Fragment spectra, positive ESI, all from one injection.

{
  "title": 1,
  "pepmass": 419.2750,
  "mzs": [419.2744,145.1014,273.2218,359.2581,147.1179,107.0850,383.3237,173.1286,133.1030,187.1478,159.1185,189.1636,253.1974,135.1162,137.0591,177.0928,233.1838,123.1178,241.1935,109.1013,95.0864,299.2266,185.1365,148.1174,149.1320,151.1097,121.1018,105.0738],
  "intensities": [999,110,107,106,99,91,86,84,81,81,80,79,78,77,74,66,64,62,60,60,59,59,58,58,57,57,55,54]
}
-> Ion C23H40NaO5+, likely [M+Na]+ of C23H40O5; structure open. This scan alone may not settle the call. Estimated probability 0.72. RT = 536 s.
Peaks:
  95.0864 C7H11+
  107.0850 C8H11+
  109.1013 C8H13+
  121.1018 C9H13+
  123.1178 C9H15+
  135.1162 C10H15+
  137.0591 C8H9O2+
  145.1014 C11H13+
  147.1179 C11H15+
  149.1320 C11H17+
  151.1097 C8H16NaO+
  187.1478 C14H19+
  189.1636 C14H21+
  273.2218 C19H29O+ loss of C4H11NaO4
  419.2744 precursor

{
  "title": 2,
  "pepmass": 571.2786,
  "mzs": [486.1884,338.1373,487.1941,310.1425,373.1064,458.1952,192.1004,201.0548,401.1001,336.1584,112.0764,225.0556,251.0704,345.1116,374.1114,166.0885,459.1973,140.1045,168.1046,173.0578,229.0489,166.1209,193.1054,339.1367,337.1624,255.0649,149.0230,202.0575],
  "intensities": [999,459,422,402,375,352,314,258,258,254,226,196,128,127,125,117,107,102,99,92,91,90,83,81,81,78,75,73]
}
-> Tentatively O=C(C1C=CC(c2ccc3c(c2)OCO3)C(C=Cc2ccc3c(c2)OCO3)C1C(=O)N1CCCCC1)N1CCCCC1 or a related isomer (C34H38N2O6, [M+H]+). Class: Benzodioxoles. Estimated probability 0.51. RT = 536 s.
Possible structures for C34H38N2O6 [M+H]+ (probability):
  0.29 O=C(C1C=CC(c2ccc3c(c2)OCO3)C(C=Cc2ccc3c(c2)OCO3)C1C(=O)N1CCCCC1)N1CCCCC1
  0.13 O=C(C1C=CC(c2ccc3c(c2)OCO3)C(C(=O)N2CCCCC2)C1C=Cc1ccc2c(c1)OCO2)N1CCCCC1
  0.05 Pipercyclobutanamide A(rel), O=C(C=CC1C(C=Cc2ccc3c(c2)OCO3)C(C(=O)N2CCCCC2)C1c1ccc2c(c1)OCO2)N1CCCCC1
  0.05 O=C(C=CC1C(c2ccc3c(c2)OCO3)C=CC(C(=O)N2CCCCC2)C1c1ccc2c(c1)OCO2)N1CCCCC1
  0.03 O=C(C1C(C=Cc2ccc3c(c2)OCO3)C(C=Cc2ccc3c(c2)OCO3)C1C(=O)N1CCCCC1)N1CCCCC1
  0.45 something else
Peaks:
  112.0764 C6H10NO+
  149.0230 C8H5O3+
  201.0548 C12H9O3+
  225.0556 C14H9O3+
  229.0489 C13H9O4+
  251.0704 C16H11O3+
  255.0649 C15H11O4+
  310.1425 C19H20NO3+
  336.1584 C21H22NO3+
  338.1373 C20H20NO4+
  339.1367 C24H19O2+
  345.1116 C22H17O4+
  373.1064 C23H17O5+ loss of C11H22N2O
  401.1001 C24H17O6+ loss of C10H22N2
  458.1952 C28H28NO5+ loss of C6H11NO
  486.1884 C29H28NO6+ loss of C5H11N

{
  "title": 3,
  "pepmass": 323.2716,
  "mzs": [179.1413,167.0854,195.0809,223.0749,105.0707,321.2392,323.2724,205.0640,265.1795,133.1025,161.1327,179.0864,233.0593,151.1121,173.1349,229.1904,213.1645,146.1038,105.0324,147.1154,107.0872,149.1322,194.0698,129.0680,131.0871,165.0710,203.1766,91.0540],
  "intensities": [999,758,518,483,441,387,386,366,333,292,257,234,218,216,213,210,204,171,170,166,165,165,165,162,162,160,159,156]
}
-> Tentative composition C24H35+. Another ion of the same compound would help confirm this. Some main peaks are unassigned, so the spectrum may be mixed. RT = 538 s

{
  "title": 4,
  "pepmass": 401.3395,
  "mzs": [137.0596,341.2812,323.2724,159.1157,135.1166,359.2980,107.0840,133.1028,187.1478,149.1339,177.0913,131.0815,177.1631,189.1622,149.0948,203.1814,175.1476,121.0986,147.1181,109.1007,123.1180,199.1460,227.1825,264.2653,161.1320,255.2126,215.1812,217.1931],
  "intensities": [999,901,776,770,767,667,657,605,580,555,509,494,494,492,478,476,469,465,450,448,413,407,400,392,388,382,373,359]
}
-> The ion is C27H45O2+. RT = 541 s

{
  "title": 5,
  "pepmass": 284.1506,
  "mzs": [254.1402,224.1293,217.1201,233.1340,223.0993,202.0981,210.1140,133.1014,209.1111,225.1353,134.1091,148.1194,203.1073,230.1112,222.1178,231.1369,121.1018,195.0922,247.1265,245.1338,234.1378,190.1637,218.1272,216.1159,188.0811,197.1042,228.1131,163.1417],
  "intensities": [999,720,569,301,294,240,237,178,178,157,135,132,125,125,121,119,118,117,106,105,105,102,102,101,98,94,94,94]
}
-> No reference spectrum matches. Formula: undetermined. Precursor loses CH2O to 254.1402, C2H4O2 to 224.1293. Small ions: 133.1014 C10H13+, 121.1018 C9H13+. RT = 545 s

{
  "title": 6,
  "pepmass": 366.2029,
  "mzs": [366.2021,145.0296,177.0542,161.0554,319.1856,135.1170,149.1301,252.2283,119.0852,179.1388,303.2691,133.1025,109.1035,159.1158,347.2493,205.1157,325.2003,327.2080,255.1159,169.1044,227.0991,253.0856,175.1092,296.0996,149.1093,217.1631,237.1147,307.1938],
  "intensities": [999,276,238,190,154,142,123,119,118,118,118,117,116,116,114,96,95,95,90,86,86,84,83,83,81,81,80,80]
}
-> The ion is C21H29NNaO3+. Another ion of the same compound would help confirm this. RT = 548 s

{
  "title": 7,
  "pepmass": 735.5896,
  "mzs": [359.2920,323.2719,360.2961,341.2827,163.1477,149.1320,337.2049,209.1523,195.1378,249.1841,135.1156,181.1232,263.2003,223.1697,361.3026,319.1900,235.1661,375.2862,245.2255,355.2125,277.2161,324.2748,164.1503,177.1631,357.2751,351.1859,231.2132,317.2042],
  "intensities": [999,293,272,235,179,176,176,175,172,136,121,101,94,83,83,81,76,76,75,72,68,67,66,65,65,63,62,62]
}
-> Tentatively CC(CCC(=O)OC1CCC2(C)C(CCC3C2CCC2(C)C(C(C)CCC(=O)O)CCC32)C1)C1CCC2C3CCC4CC(O)CCC4(C)C3CCC12C or a related isomer (C48H78O5, [M+H]+). Estimated probability 0.51. RT = 554 s.
Possible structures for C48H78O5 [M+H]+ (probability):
  0.25 CC(CCC(=O)OC1CCC2(C)C(CCC3C2CCC2(C)C(C(C)CCC(=O)O)CCC32)C1)C1CCC2C3CCC4CC(O)CCC4(C)C3CCC12C
  0.04 CC(CCC(=O)OC(=O)CCC(C)C1CCC2C3CCC4CC(O)CCC4(C)C3CCC12C)C1CCC2C3CCC4CC(O)CCC4(C)C3CCC12C
  0.71 something else
Peaks:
  149.1320 C11H17+
  163.1477 C12H19+
  177.1631 C13H21+
  181.1232 C11H17O2+
  195.1378 C12H19O2+
  209.1523 C13H21O2+
  223.1697 C14H23O2+
  245.2255 C18H29+
  249.1841 C16H25O2+
  263.2003 C17H27O2+
  277.2161 C18H29O2+
  319.1900 C19H27O4+
  323.2719 C24H35+
  341.2827 C24H37O+
  359.2920 C24H39O2+

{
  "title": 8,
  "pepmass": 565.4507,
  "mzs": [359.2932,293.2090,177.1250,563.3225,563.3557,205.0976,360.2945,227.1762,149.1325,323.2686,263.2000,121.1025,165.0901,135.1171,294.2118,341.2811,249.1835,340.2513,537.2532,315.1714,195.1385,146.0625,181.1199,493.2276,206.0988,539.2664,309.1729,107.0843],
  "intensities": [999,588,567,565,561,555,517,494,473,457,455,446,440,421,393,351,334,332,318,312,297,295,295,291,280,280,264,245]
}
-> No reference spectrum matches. Formula: undetermined. Small ions: 149.1325 C11H17+, 135.1171 C10H15+. RT = 556 s

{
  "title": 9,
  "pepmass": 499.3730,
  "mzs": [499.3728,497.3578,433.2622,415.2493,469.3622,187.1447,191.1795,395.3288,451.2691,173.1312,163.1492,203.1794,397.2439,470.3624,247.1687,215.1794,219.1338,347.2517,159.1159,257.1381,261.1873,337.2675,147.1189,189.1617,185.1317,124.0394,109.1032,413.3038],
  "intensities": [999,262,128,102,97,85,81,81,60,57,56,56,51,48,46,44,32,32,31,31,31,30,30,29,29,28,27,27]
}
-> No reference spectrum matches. Formula: undetermined. Precursor loses CH2O to 469.3622. Small ions: 163.1492 C12H19+. RT = 558 s

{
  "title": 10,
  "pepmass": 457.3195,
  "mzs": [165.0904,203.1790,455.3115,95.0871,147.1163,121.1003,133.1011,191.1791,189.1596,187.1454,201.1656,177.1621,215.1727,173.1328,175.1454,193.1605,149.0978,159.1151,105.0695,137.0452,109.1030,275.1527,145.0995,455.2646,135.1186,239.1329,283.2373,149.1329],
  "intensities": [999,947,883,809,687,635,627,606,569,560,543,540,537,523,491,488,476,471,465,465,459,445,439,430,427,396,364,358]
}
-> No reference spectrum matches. Formula: undetermined. Small ions: 173.1328 C13H17+, 149.1329 C11H17+, 133.1011 C10H13+, 105.0695 C8H9+. RT = 559 s

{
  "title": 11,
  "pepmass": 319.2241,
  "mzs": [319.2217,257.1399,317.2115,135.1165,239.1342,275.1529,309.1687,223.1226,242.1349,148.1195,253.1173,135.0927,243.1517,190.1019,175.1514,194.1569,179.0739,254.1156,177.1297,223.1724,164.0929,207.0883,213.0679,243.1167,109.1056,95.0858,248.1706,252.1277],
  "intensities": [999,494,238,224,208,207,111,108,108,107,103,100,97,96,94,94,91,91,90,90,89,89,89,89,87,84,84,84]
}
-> Tentative composition C18H32NaO3+. Another ion of the same compound would help confirm this. RT = 563 s

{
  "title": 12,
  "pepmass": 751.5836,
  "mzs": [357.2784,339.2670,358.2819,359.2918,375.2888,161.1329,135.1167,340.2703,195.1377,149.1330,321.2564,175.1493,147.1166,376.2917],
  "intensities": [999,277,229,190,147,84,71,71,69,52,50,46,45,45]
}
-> Tentatively CC(CCC(=O)O)C1CCC2C3CCC4CC(OC(=O)CCC(C)C5CCC6C7CCC8CC(O)CCC8(C)C7CC(O)C56C)CCC4(C)C3CCC12C or a related isomer (C48H78O6, [M+H]+). Class: Steroids and steroid derivatives. Estimated probability 0.51. RT = 563 s.
Possible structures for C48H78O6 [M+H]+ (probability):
  0.12 CC(CCC(=O)O)C1CCC2C3CCC4CC(OC(=O)CCC(C)C5CCC6C7CC(O)C8CC(O)CCC8(C)C7CCC56C)CCC4(C)C3CCC12C
  0.09 CC(CCC(=O)OC1CCC2(C)C(CCC3C2CC(O)C2(C)C(C(C)CCC(=O)O)CCC32)C1)C1CCC2C3CCC4CC(O)CCC4(C)C3CCC12C
  0.08 CC(CCC(=O)O)C1CCC2C3CCC4CC(OC(=O)CCC(C)C5CCC6C7CCC8CC(O)CCC8(C)C7CC(O)C56C)CCC4(C)C3CCC12C
  0.06 CC(CCC(=O)OC1CCC2(C)C(C1)CC(O)C1C2CCC2(C)C(C(C)CCC(=O)O)CCC12)C1CCC2C3CCC4CC(O)CCC4(C)C3CCC12C (in silico)
  0.05 CC(CCC(=O)O)C1CCC2C3CCC4CC(OC(=O)CCC(C)C5CCC6C7C(O)CC8CC(O)CCC8(C)C7CCC56C)CCC4(C)C3CCC12C
  0.60 something else
Peaks:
  135.1167 C10H15+
  147.1166 C11H15+
  149.1330 C11H17+
  161.1329 C12H17+
  175.1493 C13H19+
  195.1377 C12H19O2+
  321.2564 C24H33+
  339.2670 C24H35O+
  357.2784 C24H37O2+
  359.2918 C24H39O2+
  375.2888 C24H39O3+

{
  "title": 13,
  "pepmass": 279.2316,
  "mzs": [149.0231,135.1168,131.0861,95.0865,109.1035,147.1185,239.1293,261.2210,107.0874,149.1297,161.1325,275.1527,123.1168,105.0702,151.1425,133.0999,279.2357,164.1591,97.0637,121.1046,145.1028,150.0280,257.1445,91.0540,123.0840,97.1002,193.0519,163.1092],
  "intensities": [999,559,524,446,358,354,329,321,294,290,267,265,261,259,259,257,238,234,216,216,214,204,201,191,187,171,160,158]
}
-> The ion is C18H31O2+. Some main peaks are unassigned, so the spectrum may be mixed. RT = 564 s

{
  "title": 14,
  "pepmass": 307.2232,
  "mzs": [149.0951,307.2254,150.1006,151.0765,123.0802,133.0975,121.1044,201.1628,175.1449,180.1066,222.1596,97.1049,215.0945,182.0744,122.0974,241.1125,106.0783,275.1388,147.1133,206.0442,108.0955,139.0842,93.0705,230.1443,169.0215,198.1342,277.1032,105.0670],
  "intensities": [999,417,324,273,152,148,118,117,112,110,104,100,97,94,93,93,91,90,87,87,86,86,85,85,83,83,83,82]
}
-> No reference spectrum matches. Formula: undetermined. Small ions: 122.0974 C8H12N+, 93.0705 C7H9+. RT = 565 s

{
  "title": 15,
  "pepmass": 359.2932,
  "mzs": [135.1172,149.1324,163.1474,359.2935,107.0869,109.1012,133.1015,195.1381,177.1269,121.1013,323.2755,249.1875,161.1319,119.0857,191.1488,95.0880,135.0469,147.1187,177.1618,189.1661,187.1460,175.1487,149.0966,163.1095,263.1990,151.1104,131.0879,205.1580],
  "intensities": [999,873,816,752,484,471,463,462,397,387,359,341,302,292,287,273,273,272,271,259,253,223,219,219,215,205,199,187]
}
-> Tentatively Lithocholic acid, CC(CCC(=O)O)C1CCC2C3CCC4CC(O)CCC4(C)C3CCC12C or a related isomer (C24H40O3, [M+H-H2O]+). Class: Steroids and steroid derivatives. Estimated probability 0.53. RT = 570 s.
Possible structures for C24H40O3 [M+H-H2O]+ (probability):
  0.47 Lithocholic acid, CC(CCC(=O)O)C1CCC2C3CCC4CC(O)CCC4(C)C3CCC12C
  0.04 CC(CCC(=O)O)C1CCC2C3CCC4CCCC(O)C4(C)C3CCC12C
  0.03 CC(CCC1CCC2C3CCC4CC(O)CCC4(C)C3CCC12C)C(=O)O
  0.46 something else
Peaks:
  109.1012 C8H13+
  119.0857 C9H11+
  121.1013 C9H13+
  133.1015 C10H13+
  135.1172 C10H15+
  149.0966 C10H13O+
  149.1324 C11H17+
  161.1319 C12H17+ loss of C12H22O2
  163.1474 C12H19+ loss of C12H20O2
  175.1487 C13H19+ loss of C11H20O2
  177.1269 C12H17O+ loss of C12H22O
  195.1381 C12H19O2+ loss of C12H20
  205.1580 C14H21O+ loss of C10H18O
  263.1990 C17H27O2+ loss of C7H12
  323.2755 C24H35+ loss of 2 H2O
  359.2935 precursor

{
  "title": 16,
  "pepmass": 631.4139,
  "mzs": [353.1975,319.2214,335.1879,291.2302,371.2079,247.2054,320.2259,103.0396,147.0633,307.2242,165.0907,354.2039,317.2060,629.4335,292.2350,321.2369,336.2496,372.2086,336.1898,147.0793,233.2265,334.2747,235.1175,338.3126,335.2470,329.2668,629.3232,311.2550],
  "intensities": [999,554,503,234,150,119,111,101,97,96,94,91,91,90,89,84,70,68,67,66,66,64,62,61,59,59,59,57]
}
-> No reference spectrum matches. Formula: undetermined. Small ions: 103.0396 C4H7O3+. RT = 570 s

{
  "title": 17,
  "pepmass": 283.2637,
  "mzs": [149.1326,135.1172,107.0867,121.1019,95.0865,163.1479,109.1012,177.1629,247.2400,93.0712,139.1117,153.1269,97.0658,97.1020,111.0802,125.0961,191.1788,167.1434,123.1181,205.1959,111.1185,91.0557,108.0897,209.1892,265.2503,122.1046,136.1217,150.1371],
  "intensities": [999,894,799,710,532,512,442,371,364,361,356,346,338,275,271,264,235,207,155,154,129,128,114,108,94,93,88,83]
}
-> Tentative composition C18H35O2+. Another ion of the same compound would help confirm this. Estimated probability 0.86. RT = 574 s.
Peaks:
  95.0865 C7H11+ loss of C11H24O2
  97.0658 C6H9O+ loss of C12H26O
  97.1020 C7H13+ loss of C11H22O2
  107.0867 C8H11+ loss of C10H24O2
  109.1012 C8H13+ loss of C10H22O2
  111.0802 C7H11O+ loss of C11H24O
  121.1019 C9H13+ loss of C9H22O2
  125.0961 C8H13O+ loss of C10H22O
  135.1172 C10H15+ loss of C8H20O2
  139.1117 C9H15O+ loss of C9H20O
  149.1326 C11H17+ loss of C7H18O2
  153.1269 C10H17O+ loss of C8H18O
  167.1434 C11H19O+ loss of C7H16O
  205.1959 C15H25+ loss of C3H10O2
  209.1892 C14H25O+ loss of C4H10O

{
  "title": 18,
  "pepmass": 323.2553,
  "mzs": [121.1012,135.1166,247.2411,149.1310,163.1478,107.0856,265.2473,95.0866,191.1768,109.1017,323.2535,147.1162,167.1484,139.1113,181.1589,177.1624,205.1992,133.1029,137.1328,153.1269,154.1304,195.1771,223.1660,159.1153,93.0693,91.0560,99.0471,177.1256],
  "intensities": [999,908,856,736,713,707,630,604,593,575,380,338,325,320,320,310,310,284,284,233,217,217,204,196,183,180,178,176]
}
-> Tentative composition C18H36NaO3+. Estimated probability 0.75. RT = 574 s.
Possible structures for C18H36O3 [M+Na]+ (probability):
  0.24 18-hydroxyoctadecanoic acid, O=C(O)CCCCCCCCCCCCCCCCCO
  0.11 10(S)-Hydroxyoctadecanoic acid, CCCCCCCCC(O)CCCCCCCCC(=O)O
  0.04 9-hydroxy-octadecanoate, CCCCCCCCCC(O)CCCCCCCC(=O)O
  0.04 11-Hydroxystearic acid, CCCCCCCC(O)CCCCCCCCCC(=O)O
  0.57 something else
Peaks:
  93.0693 C7H9+
  95.0866 C7H11+
  107.0856 C8H11+
  109.1017 C8H13+
  121.1012 C9H13+
  135.1166 C10H15+ loss of C8H21NaO3
  137.1328 C10H17+ loss of C8H19NaO3
  139.1113 C9H15O+ loss of C9H21NaO2
  147.1162 C11H15+ loss of C7H21NaO3
  153.1269 C10H17O+ loss of C8H19NaO2
  163.1478 C12H19+ loss of C6H17NaO3
  177.1256 C10H18NaO+ loss of C8H18O2
  181.1589 C12H21O+ loss of C6H15NaO2
  223.1660 C12H24NaO2+ loss of C6H12O
  323.2535 precursor

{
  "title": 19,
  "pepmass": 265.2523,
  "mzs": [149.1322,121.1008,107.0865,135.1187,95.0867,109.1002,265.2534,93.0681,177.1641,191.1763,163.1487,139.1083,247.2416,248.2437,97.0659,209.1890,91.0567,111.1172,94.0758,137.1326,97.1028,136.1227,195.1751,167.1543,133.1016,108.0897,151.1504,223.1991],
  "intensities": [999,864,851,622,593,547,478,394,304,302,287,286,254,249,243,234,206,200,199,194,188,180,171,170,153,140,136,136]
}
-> Tentative composition C18H33O+. Estimated probability 0.80. RT = 574 s.
Peaks:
  95.0867 C7H11+ loss of C11H22O
  97.0659 C6H9O+ loss of C12H24
  107.0865 C8H11+ loss of C10H22O
  109.1002 C8H13+ loss of C10H20O
  111.1172 C8H15+ loss of C10H18O
  121.1008 C9H13+ loss of C9H20O
  133.1016 C10H13+ loss of C8H20O
  137.1326 C10H17+ loss of C8H16O
  149.1322 C11H17+ loss of C7H16O
  163.1487 C12H19+ loss of C6H14O
  177.1641 C13H21+ loss of C5H12O
  195.1751 C13H23O+ loss of C5H10
  209.1890 C14H25O+ loss of C4H8
  247.2416 C18H31+ loss of H2O
  265.2534 precursor

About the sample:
Source: Homo sapiens
Instrument: maXis
Method: aqueous extract, maXis
Material: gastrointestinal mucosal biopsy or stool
Project: Human dataset
Accession: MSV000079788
